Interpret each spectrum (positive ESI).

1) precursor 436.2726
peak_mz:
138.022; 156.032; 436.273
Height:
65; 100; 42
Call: Best ion formula, uncertain: C21H42NO6S+. Confidence 0.60. Retention 11.9 min.
Fragment ions: m/z 138.022 C3H8NO3S+; m/z 156.032 C3H10NO4S+; m/z 436.273 C21H42NO6S+ (precursor)

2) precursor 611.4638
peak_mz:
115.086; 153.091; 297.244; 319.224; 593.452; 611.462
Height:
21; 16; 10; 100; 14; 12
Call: Small ions: 115.086 C5H11N2O+. Tentative formulas, best first: C35H59N6O3+, score 0.33. Retention 13.7 min.

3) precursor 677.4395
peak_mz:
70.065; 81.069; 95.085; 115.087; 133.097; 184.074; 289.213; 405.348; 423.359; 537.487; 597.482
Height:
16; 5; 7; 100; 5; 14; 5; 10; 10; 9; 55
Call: Losses from the precursor: SO3 to 597.482. Small ions: 133.097 C5H13N2O2+, 115.087 C5H11N2O+, 95.085 C7H11+, 70.065 C4H8N+. Retention 14.5 min.

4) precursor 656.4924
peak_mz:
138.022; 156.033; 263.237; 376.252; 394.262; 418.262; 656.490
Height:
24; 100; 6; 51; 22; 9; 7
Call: Best ion formula, uncertain: C37H70NO6S+. Confidence 0.50. Retention 16.1 min.
Fragment ions: m/z 138.022 C3H8NO3S+; m/z 156.033 C3H10NO4S+; m/z 263.237 C18H31O+; m/z 376.252 C19H38NO4S+; m/z 394.262 C19H40NO5S+; m/z 418.262 C21H40NO5S+; m/z 656.490 C37H70NO6S+ (precursor)

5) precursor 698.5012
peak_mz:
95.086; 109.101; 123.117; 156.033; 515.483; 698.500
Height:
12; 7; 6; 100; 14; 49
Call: Small ions: 123.117 C9H15+, 109.101 C8H13+, 95.086 C7H11+. Tentative formulas, best first: C39H72NO7S+, score 0.10. Retention 16.1 min.

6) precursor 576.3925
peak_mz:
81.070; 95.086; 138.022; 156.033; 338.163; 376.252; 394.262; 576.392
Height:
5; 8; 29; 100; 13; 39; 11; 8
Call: Small ions: 95.086 C7H11+, 81.070 C6H9+. Tentative formulas, best first: C30H58NO7S+, score 0.10. Retention 16.1 min.

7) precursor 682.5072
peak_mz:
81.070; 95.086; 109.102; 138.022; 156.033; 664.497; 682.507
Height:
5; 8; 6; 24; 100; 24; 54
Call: Losses from the precursor: H2O to 664.497. Small ions: 109.102 C8H13+, 95.086 C7H11+. Retention 16.2 min.

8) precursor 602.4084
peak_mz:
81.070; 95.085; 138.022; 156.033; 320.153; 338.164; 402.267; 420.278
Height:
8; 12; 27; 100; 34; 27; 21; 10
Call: Small ions: 95.085 C7H11+, 81.070 C6H9+. Tentative formulas, best first: C32H60NO7S+, score 0.19. Retention 16.2 min.

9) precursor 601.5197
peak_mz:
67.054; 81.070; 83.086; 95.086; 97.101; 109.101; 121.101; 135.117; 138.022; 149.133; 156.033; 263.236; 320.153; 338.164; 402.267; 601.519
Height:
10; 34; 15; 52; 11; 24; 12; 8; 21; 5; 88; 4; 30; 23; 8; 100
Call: Small ions: 149.133 C11H17+, 135.117 C10H15+, 121.101 C9H13+, 109.101 C8H13+, 97.101 C7H13+, 95.086 C7H11+, 83.086 C6H11+, 81.070 C6H9+, 67.054 C5H7+. Retention 16.2 min.

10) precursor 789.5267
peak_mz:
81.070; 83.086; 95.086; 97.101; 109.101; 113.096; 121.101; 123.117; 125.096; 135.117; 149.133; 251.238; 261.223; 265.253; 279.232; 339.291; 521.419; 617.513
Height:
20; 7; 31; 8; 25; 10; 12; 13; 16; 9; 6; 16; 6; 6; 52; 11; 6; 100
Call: Best ion formula, uncertain: C42H78O11P+. Retention 16.5 min.
Fragment ions: m/z 81.070 C6H9+; m/z 83.086 C6H11+; m/z 95.086 C7H11+; m/z 97.101 C7H13+; m/z 109.101 C8H13+; m/z 113.096 C7H13O+; m/z 121.101 C9H13+; m/z 123.117 C9H15+; m/z 125.096 C8H13O+; m/z 135.117 C10H15+; m/z 149.133 C11H17+; m/z 251.238 C17H31O+; m/z 265.253 C18H33O+; m/z 279.232 C18H31O2+; m/z 339.291 C21H39O3+; m/z 521.419 C32H57O5+; m/z 617.513 C39H69O5+ (C3H9O6P lost)

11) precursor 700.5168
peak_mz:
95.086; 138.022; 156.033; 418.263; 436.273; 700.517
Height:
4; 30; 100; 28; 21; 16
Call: Best ion formula, uncertain: C39H74NO7S+. Confidence 0.66. Retention 16.8 min.
Fragment ions: m/z 95.086 C7H11+; m/z 138.022 C3H8NO3S+; m/z 156.033 C3H10NO4S+; m/z 418.263 C21H40NO5S+; m/z 436.273 C21H42NO6S+; m/z 700.517 C39H74NO7S+ (precursor)

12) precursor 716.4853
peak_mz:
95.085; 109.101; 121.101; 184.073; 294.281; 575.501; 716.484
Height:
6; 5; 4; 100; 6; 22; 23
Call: Tentative formulas, best first: C38H71NO9P+, score 0.71. The first would be C38H70NO9P as [M+H]+. If C38H71NO9P+: fragment formulas: 575.501 C37H67O4+, 184.073 C5H15NO4P+, 121.101 C9H13+, 109.101 C8H13+, 95.085 C7H11+. Retention 16.8 min.

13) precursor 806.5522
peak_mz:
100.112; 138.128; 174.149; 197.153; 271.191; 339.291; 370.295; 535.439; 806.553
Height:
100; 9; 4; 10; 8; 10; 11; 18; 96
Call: Small ions: 138.128 C9H16N+, 100.112 C6H14N+. Retention 17.2 min.

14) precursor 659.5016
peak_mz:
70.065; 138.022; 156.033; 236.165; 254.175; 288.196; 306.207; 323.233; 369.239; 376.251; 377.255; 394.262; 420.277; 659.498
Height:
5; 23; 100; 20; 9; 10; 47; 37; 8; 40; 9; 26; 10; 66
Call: Tentative formulas, best first: C36H71N2O6S+, score 0.08. Retention 18.7 min.

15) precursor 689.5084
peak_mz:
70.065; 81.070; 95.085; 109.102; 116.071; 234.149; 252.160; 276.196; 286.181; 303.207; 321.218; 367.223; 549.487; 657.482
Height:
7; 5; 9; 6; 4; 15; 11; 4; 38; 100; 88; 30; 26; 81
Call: Losses from the precursor: CH4O to 657.482. Tentative formulas, best first: C40H69N2O7+, score 0.67. If C40H69N2O7+: fragments: 657.482 C39H65N2O6+, 549.487 C35H65O4+, 367.223 C19H31N2O5+, 321.218 C18H29N2O3+, 303.207 C18H27N2O2+, 286.181 C18H24NO2+, 276.196 C17H26NO2+, 252.160 C14H22NO3+, 234.149 C14H20NO2+, 116.071 C5H10NO2+, 109.102 C8H13+, 95.085 C7H11+, 81.070 C6H9+, 70.065 C4H8N+. Retention 19.0 min.

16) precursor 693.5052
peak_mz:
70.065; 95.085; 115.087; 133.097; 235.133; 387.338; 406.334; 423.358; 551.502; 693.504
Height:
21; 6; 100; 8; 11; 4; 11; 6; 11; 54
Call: Small ions: 133.097 C5H13N2O2+, 115.087 C5H11N2O+, 95.085 C7H11+, 70.065 C4H8N+. Tentative formulas, best first: C39H69N2O8+, score 0.31. Retention 19.5 min.

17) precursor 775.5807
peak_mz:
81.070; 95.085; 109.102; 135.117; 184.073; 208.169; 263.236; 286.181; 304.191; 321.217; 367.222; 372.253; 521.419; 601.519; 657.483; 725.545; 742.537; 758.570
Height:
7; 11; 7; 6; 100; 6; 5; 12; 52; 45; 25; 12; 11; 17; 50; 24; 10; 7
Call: Small ions: 135.117 C10H15+, 109.102 C8H13+, 95.085 C7H11+, 81.070 C6H9+. Retention 19.6 min.

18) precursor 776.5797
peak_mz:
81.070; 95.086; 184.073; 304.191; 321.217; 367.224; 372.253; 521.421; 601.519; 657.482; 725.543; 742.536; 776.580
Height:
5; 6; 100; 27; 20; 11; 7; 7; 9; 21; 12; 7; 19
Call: Best ion formula, uncertain: C42H83NO9P+. Class: Glycerophospholipids. Confidence 0.65. Retention 19.6 min.
Fragment ions: m/z 81.070 C6H9+; m/z 95.086 C7H11+; m/z 184.073 C5H15NO4P+; m/z 304.191 C18H26NO3+; m/z 321.217 C16H34O4P+; m/z 367.224 C17H36O6P+; m/z 372.253 C23H34NO3+; m/z 521.421 C32H57O5+; m/z 601.519 C39H69O4+ (C3H14NO5P lost); m/z 742.536 C41H77NO8P+ (CH6O lost); m/z 776.580 C42H83NO9P+ (precursor)

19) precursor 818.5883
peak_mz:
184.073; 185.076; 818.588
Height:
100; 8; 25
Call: Probably PC 36:2;O2, C44H84NO10P, as [M+H]+. Confidence 0.82. Retention 19.7 min.
Fragment ions: m/z 184.073 C5H15NO4P+; m/z 818.588 C44H85NO10P+ (precursor)

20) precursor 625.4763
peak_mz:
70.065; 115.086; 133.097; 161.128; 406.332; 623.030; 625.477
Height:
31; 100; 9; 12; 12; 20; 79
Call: C35H65N2O7+; most likely C35H64N2O7 as [M+H]+. No structure assigned. This scan alone may not settle the call. Confidence 0.78. Retention 19.7 min.
Candidates for C35H64N2O7 [M+H]+, with the chance of each: CCCCCC=CCCCCCCCC(=O)OC(CCCCCCC)CCCCCCC(=O)NCC(=O)NC(CO)C(=O)O, p=0.12; CC(C)CCCCCCCC=CCCC(=O)OC(CCCCCCCCCC(C)C)CC(=O)NCC(=O)NC(CO)C(=O)O (in silico), p=0.08; not listed, p=0.80
Fragment ions: m/z 70.065 C4H8N+; m/z 115.086 C5H11N2O+; m/z 133.097 C5H13N2O2+; m/z 161.128 C7H17N2O2+; m/z 406.332 C25H44NO3+; m/z 625.477 C35H65N2O7+ (precursor)

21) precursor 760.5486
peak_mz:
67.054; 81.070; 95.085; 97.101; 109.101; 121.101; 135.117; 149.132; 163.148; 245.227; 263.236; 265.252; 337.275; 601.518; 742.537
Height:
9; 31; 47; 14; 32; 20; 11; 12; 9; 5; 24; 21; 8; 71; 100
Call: Losses from the precursor: H2O to 742.537. Small ions: 163.148 C12H19+, 149.132 C11H17+, 135.117 C10H15+, 121.101 C9H13+, 109.101 C8H13+, 97.101 C7H13+, 95.085 C7H11+, 81.070 C6H9+, 67.054 C5H7+. Retention 19.8 min.

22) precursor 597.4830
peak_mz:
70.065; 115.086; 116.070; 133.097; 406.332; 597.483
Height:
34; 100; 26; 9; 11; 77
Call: Best ion formula, uncertain: C34H65N2O6+. Class: Carboxylic acids and derivatives. Confidence 0.70. Retention 20.1 min.
Fragment ions: m/z 70.065 C4H8N+; m/z 115.086 C5H11N2O+; m/z 116.070 C5H10NO2+; m/z 133.097 C5H13N2O2+; m/z 406.332 C25H44NO3+ (C9H21NO3 lost); m/z 597.483 C34H65N2O6+ (precursor)

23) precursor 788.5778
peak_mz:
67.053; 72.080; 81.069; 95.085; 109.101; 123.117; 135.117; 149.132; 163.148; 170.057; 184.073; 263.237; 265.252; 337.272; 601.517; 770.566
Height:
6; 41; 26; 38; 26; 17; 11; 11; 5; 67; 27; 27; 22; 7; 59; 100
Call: Best ion formula, uncertain: C43H83NO9P+. Class: Glycerophospholipids. Confidence 0.64. Retention 20.1 min.
Fragment ions: m/z 67.053 C5H7+; m/z 72.080 C4H10N+; m/z 81.069 C6H9+; m/z 95.085 C7H11+; m/z 109.101 C8H13+; m/z 123.117 C9H15+; m/z 135.117 C10H15+; m/z 149.132 C11H17+; m/z 163.148 C12H19+; m/z 170.057 C4H13NO4P+; m/z 184.073 C5H15NO4P+; m/z 263.237 C18H31O+; m/z 265.252 C18H33O+; m/z 337.272 C21H37O3+; m/z 601.517 C39H69O4+ (C4H14NO5P lost); m/z 770.566 C43H81NO8P+ (H2O lost)

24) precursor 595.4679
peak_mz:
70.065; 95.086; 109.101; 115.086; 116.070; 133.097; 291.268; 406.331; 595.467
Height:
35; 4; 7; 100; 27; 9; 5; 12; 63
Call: C34H63N2O6+; most likely C34H62N2O6 as [M+H]+. No structure assigned. Confidence 0.80. Retention 20.3 min.
Fragment ions: m/z 70.065 C4H8N+; m/z 95.086 C7H11+; m/z 109.101 C8H13+; m/z 115.086 C5H11N2O+; m/z 116.070 C5H10NO2+; m/z 133.097 C5H13N2O2+; m/z 291.268 C20H35O+; m/z 406.331 C25H44NO3+ (C9H19NO3 lost); m/z 595.467 C34H63N2O6+ (precursor)

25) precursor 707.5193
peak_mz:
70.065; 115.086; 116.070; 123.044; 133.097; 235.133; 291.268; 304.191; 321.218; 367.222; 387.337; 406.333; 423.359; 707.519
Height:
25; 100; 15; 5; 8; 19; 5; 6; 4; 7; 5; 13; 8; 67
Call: Best ion formula, uncertain: C40H71N2O8+. Confidence 0.61. Retention 20.7 min.
Fragment ions: m/z 70.065 C4H8N+; m/z 115.086 C5H11N2O+; m/z 116.070 C5H10NO2+; m/z 123.044 C7H7O2+; m/z 133.097 C5H13N2O2+; m/z 235.133 C14H19O3+; m/z 291.268 C20H35O+; m/z 304.191 C18H26NO3+; m/z 321.218 C18H29N2O3+; m/z 367.222 C19H31N2O5+; m/z 387.337 C25H43N2O+; m/z 406.333 C25H44NO3+; m/z 423.359 C25H47N2O3+; m/z 707.519 C40H71N2O8+ (precursor)

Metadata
Source: Epibacterium
Instrument: impact II
Study design: Bacteria isolated from Scleractinia corals were cultured on agar or in broth and extracted, either wet or lyophilized. Extracts were tested for activity against pathogenic Vibrio, relevant to Stony Coral Tissue Loss Disease. Media, solvent and LC-MS blanks are included.
Extract: Lyophilized
Strain: Cnat-2-28
Medium: broth
Data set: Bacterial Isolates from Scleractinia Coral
